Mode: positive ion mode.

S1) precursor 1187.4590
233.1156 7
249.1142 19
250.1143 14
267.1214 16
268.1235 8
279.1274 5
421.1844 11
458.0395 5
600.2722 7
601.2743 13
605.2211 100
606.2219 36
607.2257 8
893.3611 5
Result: Ion formula C56H76NaO26+; adduct and structure open. Another ion of the same compound would help confirm this. Much of the strong signal is not assigned to this ion. Retention 159 s.

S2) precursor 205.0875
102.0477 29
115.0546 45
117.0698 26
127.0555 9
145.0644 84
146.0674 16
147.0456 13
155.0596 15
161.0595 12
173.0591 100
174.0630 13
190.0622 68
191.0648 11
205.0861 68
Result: Ion C12H13O3+, likely [M+H]+ of C12H12O3; structure open. Class: Naphthalenes. Retention 180 s.
Annotated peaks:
m/z 115.0546 C9H7+
m/z 117.0698 C9H9+
m/z 145.0644 C10H9O+
m/z 161.0595 C10H9O2+
m/z 173.0591 C11H9O2+
m/z 205.0861 C12H13O3+ (precursor)

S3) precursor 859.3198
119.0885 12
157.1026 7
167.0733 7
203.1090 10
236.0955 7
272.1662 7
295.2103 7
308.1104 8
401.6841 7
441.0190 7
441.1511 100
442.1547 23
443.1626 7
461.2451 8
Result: Tentative composition C44H52NaO16+. Another ion of the same compound would help confirm this. Retention 214 s.
Annotated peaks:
m/z 295.2103 C14H31O6+

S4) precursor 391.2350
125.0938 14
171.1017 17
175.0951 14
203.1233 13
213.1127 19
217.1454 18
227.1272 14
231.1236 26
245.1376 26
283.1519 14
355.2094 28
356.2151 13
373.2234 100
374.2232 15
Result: Tentative composition C19H35O8+. Retention 232 s.
Annotated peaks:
m/z 125.0938 C8H13O+
m/z 171.1017 C9H15O3+
m/z 175.0951 C8H15O4+
m/z 213.1127 C11H17O4+
m/z 227.1272 C12H19O4+
m/z 231.1236 C11H19O5+
m/z 245.1376 C12H21O5+
m/z 355.2094 C19H31O6+
m/z 373.2234 C19H33O7+

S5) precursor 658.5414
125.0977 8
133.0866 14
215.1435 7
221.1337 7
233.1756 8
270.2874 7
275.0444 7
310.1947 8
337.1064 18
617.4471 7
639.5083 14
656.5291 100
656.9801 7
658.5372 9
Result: Tentative composition C34H74NO10+. The selected precursor is its M+2 isotope peak. Retention 475 s.

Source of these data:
Source: Homo sapiens
Acquired on: maXis
Material: skin swab
Title: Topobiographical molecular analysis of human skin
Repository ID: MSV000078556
